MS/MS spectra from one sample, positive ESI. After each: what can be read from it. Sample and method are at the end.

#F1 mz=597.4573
85.101 (1025) <C6H13+>
89.059 (5215) <C4H9O2+>
99.116 (795) <C7H15+>
113.132 (853) <C8H17+>
133.085 (7222) <C6H13O3+>
177.112 (4888)
183.211 (1362) <C13H27+>
221.138 (1843) <C10H21O5+>
265.164 (1043) <C12H25O6+>
271.262 (1572) <C17H35O2+>
315.289 (1733) <C19H39O3+>
415.253 (5000) <C18H39O10+>
416.256 (1109)
597.457 (10000) <precursor>
What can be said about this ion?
Likely formula C31H64O10 ([M+H]+, ion C31H65O10+). Likely class: Organooxygen compounds. Observed at 6.5 min.
Possible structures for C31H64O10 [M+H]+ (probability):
CCCCCCCCCCCCCOCCOCCOCCOCCOCCOCCOCCOCCOCCO 35%
CCCCCCCCCCC(C)COCCOCCOCCOCCOCCOCCOCCOCCOCCO 4%
CC(C)CCCCCCCCCCOCCOCCOCCOCCOCCOCCOCCOCCOCCO 4%
CCCCCCCC(CCCCC)OCCOCCOCCOCCOCCOCCOCCOCCOCCO 3%
none of these 54%

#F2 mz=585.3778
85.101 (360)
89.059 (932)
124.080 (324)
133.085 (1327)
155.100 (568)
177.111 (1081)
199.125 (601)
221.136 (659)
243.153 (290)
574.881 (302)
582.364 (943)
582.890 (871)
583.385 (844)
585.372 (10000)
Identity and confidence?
Best ion formula, uncertain: C33H54NaO7+. A better scan would help confirm this. Observed at 6.2 min.

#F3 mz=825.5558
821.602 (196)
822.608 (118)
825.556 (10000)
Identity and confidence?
Best ion formula, uncertain: C40H82NaO15+. This ion alone may not settle the call. Observed at 6.4 min.

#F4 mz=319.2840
85.100 (1410) <C6H13+>
89.059 (10000)
90.062 (352)
97.105 (320)
99.116 (828) <C7H15+>
107.068 (810)
113.134 (412)
133.085 (4468)
151.096 (8398) <C6H15O4+>
152.100 (760)
169.196 (650)
233.078 (348)
257.245 (330)
319.284 (1670) <precursor>
Identity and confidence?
Likely Triethylene Glycol Monododecyl Ether, CCCCCCCCCCCCOCCOCCOCCO or a close isomer (C18H38O4, [M+H]+). Likely class: Organooxygen compounds. Observed at 6.5 min.
Possible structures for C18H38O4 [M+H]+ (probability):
Triethylene Glycol Monododecyl Ether, CCCCCCCCCCCCOCCOCCOCCO 70%
none of these 30%

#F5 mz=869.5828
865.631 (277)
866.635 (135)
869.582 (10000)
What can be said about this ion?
Best ion formula, uncertain: C42H86NaO16+. This ion alone may not settle the call. Observed at 6.3 min.

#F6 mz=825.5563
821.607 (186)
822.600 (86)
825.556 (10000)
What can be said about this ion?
Best ion formula, uncertain: C40H82NaO15+. This ion alone may not settle the call. Observed at 6.3 min.

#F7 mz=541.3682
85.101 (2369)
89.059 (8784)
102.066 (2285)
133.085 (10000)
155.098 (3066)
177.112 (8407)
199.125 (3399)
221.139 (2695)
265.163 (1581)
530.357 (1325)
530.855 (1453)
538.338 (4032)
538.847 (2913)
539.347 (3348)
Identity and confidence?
Low-mass fragments fit 133.085 C6H13O3+, 89.059 C4H9O2+, 85.101 C6H13+. Observed at 6.2 min.

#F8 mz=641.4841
85.100 (869) <C6H13+>
89.059 (4487) <C4H9O2+>
113.132 (811) <C8H17+>
133.085 (6372) <C6H13O3+>
177.111 (4478)
183.209 (1230) <C13H27+>
221.137 (1687) <C10H21O5+>
265.164 (1080) <C12H25O6+>
271.264 (1393)
309.190 (889) <C14H29O7+>
315.289 (1635) <C19H39O3+>
459.280 (3525) <C20H43O11+>
460.284 (1009)
641.483 (10000) <precursor>
What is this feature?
[M+H]+ of C33H68O11; a weak lead is C13-Alcohol-10-ethoxylate, CCCCCCCCCCCCCOCCOCCOCCOCCOCCOCCOCCOCCOCCOCCO or something close to it. Likely class: Organooxygen compounds. Observed at 6.5 min.
Possible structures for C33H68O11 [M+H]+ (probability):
C13-Alcohol-10-ethoxylate, CCCCCCCCCCCCCOCCOCCOCCOCCOCCOCCOCCOCCOCCOCCO 34%
CC(C)CCCCCCCCCCOCCOCCOCCOCCOCCOCCOCCOCCOCCOCCO 3%
none of these 63%

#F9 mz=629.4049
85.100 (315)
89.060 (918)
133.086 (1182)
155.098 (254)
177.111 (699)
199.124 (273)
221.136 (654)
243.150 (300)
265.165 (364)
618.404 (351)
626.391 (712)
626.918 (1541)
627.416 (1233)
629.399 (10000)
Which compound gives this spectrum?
Low-mass fragments fit 133.086 C6H13O3+, 89.060 C4H9O2+, 85.100 C6H13+. Observed at 6.2 min.

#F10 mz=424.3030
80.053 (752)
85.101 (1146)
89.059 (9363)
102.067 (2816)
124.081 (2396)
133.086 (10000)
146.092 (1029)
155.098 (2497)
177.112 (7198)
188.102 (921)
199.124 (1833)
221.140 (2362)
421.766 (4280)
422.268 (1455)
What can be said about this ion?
Low-mass fragments fit 133.086 C6H13O3+, 89.059 C4H9O2+, 85.101 C6H13+. Observed at 6.3 min.

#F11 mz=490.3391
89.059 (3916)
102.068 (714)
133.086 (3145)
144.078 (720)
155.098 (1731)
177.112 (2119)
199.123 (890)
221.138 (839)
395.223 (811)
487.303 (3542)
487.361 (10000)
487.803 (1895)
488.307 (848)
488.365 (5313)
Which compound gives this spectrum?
Low-mass fragments fit 133.086 C6H13O3+. Observed at 6.3 min.

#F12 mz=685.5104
85.101 (679) <C6H13+>
89.059 (4026) <C4H9O2+>
133.085 (5342) <C6H13O3+>
177.111 (3257)
183.211 (1208) <C13H27+>
221.138 (1600) <C10H21O5+>
265.165 (1116)
271.263 (1195) <C17H35O2+>
309.193 (650)
315.289 (1311) <C19H39O3+>
353.217 (550) <C16H33O8+>
503.306 (2456) <C22H47O12+>
504.310 (682)
685.510 (10000) <precursor>
Identity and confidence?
[M+H]+ of C35H72O12; a weak lead is CCCCCCCCCCCCCOCCOCCOCCOCCOCCOCCOCCOCCOCCOCCOCCO or something close to it. Likely class: Organooxygen compounds. Observed at 6.5 min.
Possible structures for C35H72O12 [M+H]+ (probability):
CCCCCCCCCCCCCOCCOCCOCCOCCOCCOCCOCCOCCOCCOCCOCCO 37%
CC(C)CCCCCCCCCCOCCOCCOCCOCCOCCOCCOCCOCCOCCOCCOCCO 4%
none of these 59%

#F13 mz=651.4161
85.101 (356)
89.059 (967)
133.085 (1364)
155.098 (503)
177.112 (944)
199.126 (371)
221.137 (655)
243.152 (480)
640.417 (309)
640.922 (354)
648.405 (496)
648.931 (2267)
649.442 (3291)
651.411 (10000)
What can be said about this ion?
Low-mass fragments fit 133.085 C6H13O3+, 89.059 C4H9O2+, 85.101 C6H13+. Observed at 6.2 min.

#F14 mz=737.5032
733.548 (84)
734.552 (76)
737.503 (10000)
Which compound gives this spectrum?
Best ion formula, uncertain: C36H74NaO13+. A better scan would help confirm this. Observed at 6.4 min.

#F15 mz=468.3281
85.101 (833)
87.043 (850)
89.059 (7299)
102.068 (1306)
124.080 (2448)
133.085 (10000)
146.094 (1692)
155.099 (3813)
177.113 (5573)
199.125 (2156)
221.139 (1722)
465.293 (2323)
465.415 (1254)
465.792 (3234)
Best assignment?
Low-mass fragments fit 133.085 C6H13O3+, 89.059 C4H9O2+, 85.101 C6H13+. Observed at 6.3 min.

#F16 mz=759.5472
85.101 (589) <C6H13+>
89.059 (4873) <C4H9O2+>
117.090 (576)
133.085 (4116) <C6H13O3+>
169.195 (594) <C12H25+>
177.112 (2566)
221.138 (1633) <C10H21O5+>
257.247 (1896) <C16H33O2+>
265.163 (954) <C12H25O6+>
301.272 (1736) <C18H37O3+>
309.191 (803)
353.221 (613)
591.364 (699)
759.547 (10000) <precursor>
Which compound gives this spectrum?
[M+H]+ of C38H78O14; a weak lead is CCCCCCCCCCCCOCCOCCOCCOCCOCCOCCOCCOCCOCCOCCOCCOCCOCCO or something close to it. Likely class: Organooxygen compounds. Observed at 6.4 min.
Possible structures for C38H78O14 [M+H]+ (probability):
CCCCCCCCCCCCOCCOCCOCCOCCOCCOCCOCCOCCOCCOCCOCCOCCOCCO 38%
none of these 62%

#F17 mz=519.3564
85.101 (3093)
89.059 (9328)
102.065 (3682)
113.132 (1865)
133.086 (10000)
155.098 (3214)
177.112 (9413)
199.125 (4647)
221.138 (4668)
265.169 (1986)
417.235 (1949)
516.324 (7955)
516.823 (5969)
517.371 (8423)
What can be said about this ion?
Low-mass fragments fit 133.086 C6H13O3+, 113.132 C8H17+, 89.059 C4H9O2+, 85.101 C6H13+. Observed at 6.3 min.

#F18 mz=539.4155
85.101 (1118) <C6H13+>
89.059 (8203) <C4H9O2+>
113.132 (679) <C8H17+>
117.090 (736) <C6H13O2+>
133.085 (9321) <C6H13O3+>
169.195 (1420) <C12H25+>
177.112 (6230)
213.221 (1661) <C14H29O+>
221.138 (2125) <C10H21O5+>
257.247 (3335) <C16H33O2+>
265.164 (847) <C12H25O6+>
301.273 (2111) <C18H37O3+>
371.227 (3137) <C16H35O9+>
539.416 (10000) <precursor>
What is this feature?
[M+H]+ of C28H58O9; a weak lead is Octaethylene glycol monododecyl ether, CCCCCCCCCCCCOCCOCCOCCOCCOCCOCCOCCOCCO or something close to it. Likely class: Organooxygen compounds. Observed at 6.4 min.
Possible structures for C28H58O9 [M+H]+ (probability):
Octaethylene glycol monododecyl ether, CCCCCCCCCCCCOCCOCCOCCOCCOCCOCCOCCOCCO 51%
none of these 49%

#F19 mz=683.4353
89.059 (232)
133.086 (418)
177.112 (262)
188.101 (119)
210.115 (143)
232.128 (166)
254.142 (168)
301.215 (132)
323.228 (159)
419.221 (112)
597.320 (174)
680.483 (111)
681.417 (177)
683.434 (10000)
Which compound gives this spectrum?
Best ion formula, uncertain: C37H63O11+. A better scan would help confirm this. Observed at 6.2 min.

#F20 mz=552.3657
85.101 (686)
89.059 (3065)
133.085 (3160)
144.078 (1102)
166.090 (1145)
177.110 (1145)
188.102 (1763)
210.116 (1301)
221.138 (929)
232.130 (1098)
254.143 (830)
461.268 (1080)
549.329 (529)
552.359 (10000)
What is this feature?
Low-mass fragments fit 133.085 C6H13O3+, 89.059 C4H9O2+, 85.101 C6H13+. Observed at 6.3 min.

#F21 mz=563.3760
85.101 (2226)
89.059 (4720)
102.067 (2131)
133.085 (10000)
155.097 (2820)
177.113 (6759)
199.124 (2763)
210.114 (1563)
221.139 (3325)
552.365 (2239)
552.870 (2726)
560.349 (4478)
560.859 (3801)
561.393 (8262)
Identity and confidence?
Low-mass fragments fit 133.085 C6H13O3+, 89.059 C4H9O2+, 85.101 C6H13+. Observed at 6.2 min.

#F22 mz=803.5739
85.101 (456) <C6H13+>
87.043 (558) <C4H7O2+>
89.059 (2976) <C4H9O2+>
133.085 (3333) <C6H13O3+>
169.195 (589) <C12H25+>
177.112 (1912)
213.221 (454) <C14H29O+>
221.138 (892) <C10H21O5+>
257.248 (1545)
265.164 (1158) <C12H25O6+>
301.273 (1332) <C18H37O3+>
309.192 (690)
353.218 (467)
803.573 (10000) <precursor>
Identity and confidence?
[M+H]+ of C40H82O15; a weak lead is CCCCCCCCCCCCOCCOCCOCCOCCOCCOCCOCCOCCOCCOCCOCCOCCOCCOCCO or something close to it. Observed at 6.4 min.
Possible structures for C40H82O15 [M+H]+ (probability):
CCCCCCCCCCCCOCCOCCOCCOCCOCCOCCOCCOCCOCCOCCOCCOCCOCCOCCO 38%
none of these 62%

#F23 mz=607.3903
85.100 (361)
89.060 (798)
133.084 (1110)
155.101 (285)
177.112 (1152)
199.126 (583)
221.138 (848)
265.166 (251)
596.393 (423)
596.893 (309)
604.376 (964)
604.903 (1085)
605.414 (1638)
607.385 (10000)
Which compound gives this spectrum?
Low-mass fragments fit 89.060 C4H9O2+. Observed at 6.2 min.

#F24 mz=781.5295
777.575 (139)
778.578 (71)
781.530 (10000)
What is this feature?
Best ion formula, uncertain: C38H78NaO14+. This ion alone may not settle the call. Observed at 6.4 min.

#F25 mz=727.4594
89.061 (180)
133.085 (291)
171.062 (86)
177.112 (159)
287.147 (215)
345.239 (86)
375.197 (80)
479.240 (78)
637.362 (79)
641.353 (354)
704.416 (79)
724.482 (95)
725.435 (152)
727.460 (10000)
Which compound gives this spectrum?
Best ion formula, uncertain: C39H67O12+. A better scan would help confirm this. Observed at 6.2 min.

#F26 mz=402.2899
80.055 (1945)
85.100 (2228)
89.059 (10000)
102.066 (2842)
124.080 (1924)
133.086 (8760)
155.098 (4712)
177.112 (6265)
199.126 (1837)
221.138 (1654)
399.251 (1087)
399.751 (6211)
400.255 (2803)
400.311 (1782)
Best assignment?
Low-mass fragments fit 133.086 C6H13O3+, 89.059 C4H9O2+. Observed at 6.4 min.

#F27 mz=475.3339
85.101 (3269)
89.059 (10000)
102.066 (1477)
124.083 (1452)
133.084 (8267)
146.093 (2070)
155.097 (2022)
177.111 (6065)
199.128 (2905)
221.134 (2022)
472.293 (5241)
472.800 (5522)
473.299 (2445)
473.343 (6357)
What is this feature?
Low-mass fragments fit 102.066 C3H8N3O+, 89.059 C4H9O2+, 85.101 C6H13+. Observed at 6.3 min.

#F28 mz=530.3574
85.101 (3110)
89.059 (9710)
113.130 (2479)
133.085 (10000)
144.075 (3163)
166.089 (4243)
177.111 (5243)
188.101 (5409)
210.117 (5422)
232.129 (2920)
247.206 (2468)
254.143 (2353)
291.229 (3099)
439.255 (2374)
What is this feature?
Low-mass fragments fit 133.085 C6H13O3+, 89.059 C4H9O2+, 85.101 C6H13+. Observed at 6.3 min.

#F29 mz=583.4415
85.101 (1097) <C6H13+>
89.059 (6621) <C4H9O2+>
117.091 (912) <C6H13O2+>
133.085 (7231) <C6H13O3+>
169.195 (1197) <C12H25+>
177.112 (5400)
213.221 (1250) <C14H29O+>
221.138 (2059) <C10H21O5+>
257.248 (3054)
265.163 (1012) <C12H25O6+>
301.273 (2190) <C18H37O3+>
309.189 (638) <C14H29O7+>
415.254 (2220)
583.442 (10000) <precursor>
Identity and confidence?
[M+H]+ of C30H62O10; a weak lead is Polidocanol, CCCCCCCCCCCCOCCOCCOCCOCCOCCOCCOCCOCCOCCO or something close to it. Likely class: Organooxygen compounds. Observed at 6.4 min.
Possible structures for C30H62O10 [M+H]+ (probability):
Polidocanol, CCCCCCCCCCCCOCCOCCOCCOCCOCCOCCOCCOCCOCCO 58%
none of these 42%
